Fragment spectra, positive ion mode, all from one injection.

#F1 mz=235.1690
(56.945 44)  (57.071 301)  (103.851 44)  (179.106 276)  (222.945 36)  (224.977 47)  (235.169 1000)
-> Neutral losses: C4H8 to 179.106. [M+H]+ of C15H22O2; best candidate, uncertain: 3,5-Ditert-butyl-4-hydroxybenzaldehyde, CC(C)(C)c1cc(C=O)cc(C(C)(C)C)c1O. Estimated probability 0.52. tR 93 s.
Chance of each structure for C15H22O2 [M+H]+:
  3,5-Ditert-butyl-4-hydroxybenzaldehyde, CC(C)(C)c1cc(C=O)cc(C(C)(C)C)c1O (0.52)
  3,5-Di-tert-butylsalicylaldehyde, CC(C)(C)c1cc(C=O)c(O)c(C(C)(C)C)c1 (0.04)
  none of these (0.44)

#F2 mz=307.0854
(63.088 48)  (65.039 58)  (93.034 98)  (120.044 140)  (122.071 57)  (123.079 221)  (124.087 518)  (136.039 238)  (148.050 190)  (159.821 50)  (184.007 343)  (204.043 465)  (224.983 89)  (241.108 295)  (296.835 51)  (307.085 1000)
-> [M+H]+ of C13H14N4O3S, probably Cc1cc(C)nc(NS(=O)(=O)c2ccc(NC=O)cc2)n1. Likely class: Benzene and substituted derivatives. Estimated probability 0.72. tR 94 s.
Chance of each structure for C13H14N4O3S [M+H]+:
  Cc1cc(C)nc(NS(=O)(=O)c2ccc(NC=O)cc2)n1 (0.72)
  none of these (0.28)

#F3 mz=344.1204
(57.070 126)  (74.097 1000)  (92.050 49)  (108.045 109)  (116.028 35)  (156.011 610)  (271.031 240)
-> Small ions: 108.045 C6H6NO+, 74.097 C4H12N+. No confident formula. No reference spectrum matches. tR 103 s.

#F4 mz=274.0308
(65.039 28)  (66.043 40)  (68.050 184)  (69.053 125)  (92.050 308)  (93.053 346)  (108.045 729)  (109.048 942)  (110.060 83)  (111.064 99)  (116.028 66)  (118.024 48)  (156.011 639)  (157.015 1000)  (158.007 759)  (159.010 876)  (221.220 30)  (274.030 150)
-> Small ions: 108.045 C6H6NO+, 92.050 C6H6N+. No confident formula. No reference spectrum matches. tR 103 s.

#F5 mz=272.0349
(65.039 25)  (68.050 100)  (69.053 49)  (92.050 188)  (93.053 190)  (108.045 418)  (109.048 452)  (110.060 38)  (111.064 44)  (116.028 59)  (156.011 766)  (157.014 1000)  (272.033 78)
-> [M+H]+ of C9H10N4O2S2, probably sulfamethizole, Cc1nnc(NS(=O)(=O)c2ccc(N)cc2)s1. Likely class: Benzene and substituted derivatives. The selected precursor is its M+1 isotope peak. Estimated probability 0.86. tR 104 s.

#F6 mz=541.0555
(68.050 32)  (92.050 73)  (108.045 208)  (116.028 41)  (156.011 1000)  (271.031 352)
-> Small ions: 108.045 C6H6NO+, 92.050 C6H6N+. No confident formula. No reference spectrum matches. tR 104 s.

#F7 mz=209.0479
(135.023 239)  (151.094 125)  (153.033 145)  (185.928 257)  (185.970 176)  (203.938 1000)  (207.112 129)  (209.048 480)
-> Likely inorganic or metal-containing ion. A better scan would help confirm this. Estimated probability 0.78. tR 115 s.

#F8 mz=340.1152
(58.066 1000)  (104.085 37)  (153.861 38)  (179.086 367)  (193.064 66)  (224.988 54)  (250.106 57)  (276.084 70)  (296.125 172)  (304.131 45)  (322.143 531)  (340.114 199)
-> Ion C17H19NNaO5+, likely [M+Na]+ of C17H19NO5; structure open. Another ion of the same compound would help confirm this. Estimated probability 0.82. tR 119 s.

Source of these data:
Mass spectrometer: Q Exactive HF
Preparation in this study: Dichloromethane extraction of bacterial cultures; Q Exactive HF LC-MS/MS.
Run type: pooled QC
Project: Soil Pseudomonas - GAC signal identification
Tags: pseudomonas, two component system, biocontrol, antifungal
